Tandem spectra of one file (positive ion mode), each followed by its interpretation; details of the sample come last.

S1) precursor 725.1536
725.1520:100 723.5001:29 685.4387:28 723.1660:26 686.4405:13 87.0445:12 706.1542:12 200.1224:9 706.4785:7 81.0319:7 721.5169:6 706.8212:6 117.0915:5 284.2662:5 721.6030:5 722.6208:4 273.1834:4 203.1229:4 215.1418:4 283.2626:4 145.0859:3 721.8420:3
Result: By mass alone: 145.0859 C7H13O3+, 117.0915 C6H13O2+, 87.0445 C4H7O2+. Elutes at 10.7 min.

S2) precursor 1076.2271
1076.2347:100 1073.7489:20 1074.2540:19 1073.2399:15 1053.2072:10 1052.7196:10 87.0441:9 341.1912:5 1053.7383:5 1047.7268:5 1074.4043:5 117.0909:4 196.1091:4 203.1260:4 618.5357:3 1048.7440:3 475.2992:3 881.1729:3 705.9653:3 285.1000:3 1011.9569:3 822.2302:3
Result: By mass alone: 117.0909 C6H13O2+, 87.0441 C4H7O2+. Elutes at 10.7 min.

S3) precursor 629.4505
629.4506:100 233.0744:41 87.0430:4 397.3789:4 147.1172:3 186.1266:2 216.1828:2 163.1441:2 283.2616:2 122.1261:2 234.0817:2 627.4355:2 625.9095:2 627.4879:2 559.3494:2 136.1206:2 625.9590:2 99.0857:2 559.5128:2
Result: Best ion formula, uncertain: C37H61N2O6+. A better scan would help confirm this. Elutes at 10.8 min.

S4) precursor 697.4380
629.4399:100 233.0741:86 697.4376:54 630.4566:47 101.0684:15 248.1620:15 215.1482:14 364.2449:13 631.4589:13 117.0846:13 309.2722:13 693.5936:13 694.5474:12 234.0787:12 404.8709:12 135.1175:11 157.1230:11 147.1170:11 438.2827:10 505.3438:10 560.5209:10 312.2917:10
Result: By mass alone: 157.1230 C9H17O2+, 147.1170 C11H15+, 135.1175 C10H15+. Elutes at 10.8 min.

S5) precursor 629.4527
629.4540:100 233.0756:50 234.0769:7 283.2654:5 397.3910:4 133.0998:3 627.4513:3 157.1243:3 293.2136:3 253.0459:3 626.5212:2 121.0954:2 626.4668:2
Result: Best ion formula, uncertain: C37H61N2O6+. A better scan would help confirm this. Confidence 0.78. Elutes at 10.8 min.
Peak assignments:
- 629.4540: precursor
- 253.0459: C10H9N2O6+
- 233.0756: C8H13N2O6+

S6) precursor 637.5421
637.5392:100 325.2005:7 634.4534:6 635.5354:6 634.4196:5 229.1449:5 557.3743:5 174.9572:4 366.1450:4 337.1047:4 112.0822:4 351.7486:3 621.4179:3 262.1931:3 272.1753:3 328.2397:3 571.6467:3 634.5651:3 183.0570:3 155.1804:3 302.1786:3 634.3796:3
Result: Likely inorganic or metal-containing ion. A better scan would help confirm this. Confidence 0.52. Elutes at 10.8 min.

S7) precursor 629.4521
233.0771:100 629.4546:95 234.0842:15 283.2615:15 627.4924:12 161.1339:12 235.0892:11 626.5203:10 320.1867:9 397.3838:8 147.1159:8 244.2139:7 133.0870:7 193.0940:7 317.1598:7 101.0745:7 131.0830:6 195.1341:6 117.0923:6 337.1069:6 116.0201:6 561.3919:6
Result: Best ion formula, uncertain: C37H61N2O6+. A better scan would help confirm this. Confidence 0.78. Elutes at 10.8 min.
Peak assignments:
- 629.4546: precursor
- 397.3838: C29H49+
- 337.1069: C20H17O5+
- 320.1867: C18H26NO4+
- 283.2615: C18H35O2+
- 233.0771: C8H13N2O6+
- 195.1341: C7H19N2O4+
- 147.1159: C11H15+

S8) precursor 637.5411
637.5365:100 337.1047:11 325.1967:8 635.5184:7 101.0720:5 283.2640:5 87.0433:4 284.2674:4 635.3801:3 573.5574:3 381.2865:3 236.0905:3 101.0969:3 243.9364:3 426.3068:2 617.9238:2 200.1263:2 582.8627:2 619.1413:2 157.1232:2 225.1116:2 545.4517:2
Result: Best ion formula, uncertain: C39H73O6+. Elutes at 10.8 min.

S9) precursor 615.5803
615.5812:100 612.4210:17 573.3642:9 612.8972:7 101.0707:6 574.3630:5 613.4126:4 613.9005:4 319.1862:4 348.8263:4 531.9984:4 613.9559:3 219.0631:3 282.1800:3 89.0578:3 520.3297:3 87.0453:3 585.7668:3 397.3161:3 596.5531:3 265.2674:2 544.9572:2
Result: Best ion formula, uncertain: C38H76N2NaO2+. Another ion of the same compound would help confirm this. Elutes at 10.8 min.

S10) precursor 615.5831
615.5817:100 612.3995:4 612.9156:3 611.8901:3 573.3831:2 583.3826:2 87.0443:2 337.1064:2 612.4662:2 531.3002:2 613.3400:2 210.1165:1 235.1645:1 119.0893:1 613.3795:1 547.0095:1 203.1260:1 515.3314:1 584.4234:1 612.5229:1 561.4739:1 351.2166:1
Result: Best ion formula, uncertain: C38H76N2NaO2+. Another ion of the same compound would help confirm this. Elutes at 10.8 min.

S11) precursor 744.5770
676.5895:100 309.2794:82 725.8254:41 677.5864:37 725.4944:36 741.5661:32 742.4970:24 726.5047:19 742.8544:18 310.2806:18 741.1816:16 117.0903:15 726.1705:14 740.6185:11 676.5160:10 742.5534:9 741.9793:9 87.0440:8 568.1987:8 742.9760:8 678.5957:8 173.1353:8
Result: By mass alone: 87.0440 C4H7O2+. Elutes at 10.8 min.

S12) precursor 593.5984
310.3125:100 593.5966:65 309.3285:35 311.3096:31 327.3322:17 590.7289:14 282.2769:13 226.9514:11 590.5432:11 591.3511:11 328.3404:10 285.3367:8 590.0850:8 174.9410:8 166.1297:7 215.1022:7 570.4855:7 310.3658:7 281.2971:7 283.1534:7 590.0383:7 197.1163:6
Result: C38H77N2O2+; most likely C38H76N2O2 as [M+H]+. No structure assigned. Elutes at 10.9 min.

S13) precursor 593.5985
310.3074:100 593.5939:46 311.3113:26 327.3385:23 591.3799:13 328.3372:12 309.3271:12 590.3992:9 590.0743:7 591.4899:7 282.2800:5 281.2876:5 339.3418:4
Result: Best ion formula, uncertain: C38H77N2O2+. A better scan would help confirm this. Elutes at 10.9 min.

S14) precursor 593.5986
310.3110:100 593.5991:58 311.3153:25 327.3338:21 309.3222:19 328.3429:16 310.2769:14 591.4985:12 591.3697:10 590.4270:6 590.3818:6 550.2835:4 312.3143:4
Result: [M+H]+ of C38H76N2O2; a weak lead is CCCCCCCCCCCCCCCCCC(=O)NCCNC(=O)CCCCCCCCCCCCCCCCC or something close to it. A better scan would help confirm this. Confidence 0.62. Elutes at 10.9 min.
Candidates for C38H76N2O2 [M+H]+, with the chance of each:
- CCCCCCCCCCCCCCCCCC(=O)NCCNC(=O)CCCCCCCCCCCCCCCCC, p=62%
- CC(C)CCCCCCCCCCCCCCC(=O)NCCNC(=O)CCCCCCCCCCCCCCC(C)C, p=7%
- not listed, p=31%
Peak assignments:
- 593.5991: precursor
- 310.3110: C20H40NO+

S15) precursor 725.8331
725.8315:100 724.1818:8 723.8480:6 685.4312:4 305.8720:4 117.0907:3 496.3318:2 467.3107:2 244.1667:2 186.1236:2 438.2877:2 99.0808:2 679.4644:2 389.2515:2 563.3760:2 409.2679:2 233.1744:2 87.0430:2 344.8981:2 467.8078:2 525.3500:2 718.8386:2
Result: By mass alone: 99.0808 C6H11O+, 87.0430 C4H7O2+. Elutes at 10.9 min.

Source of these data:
Organism: Homo sapiens
MS platform: maXis
This injection: material: feces
Dataset: Danone fermentation study
Repository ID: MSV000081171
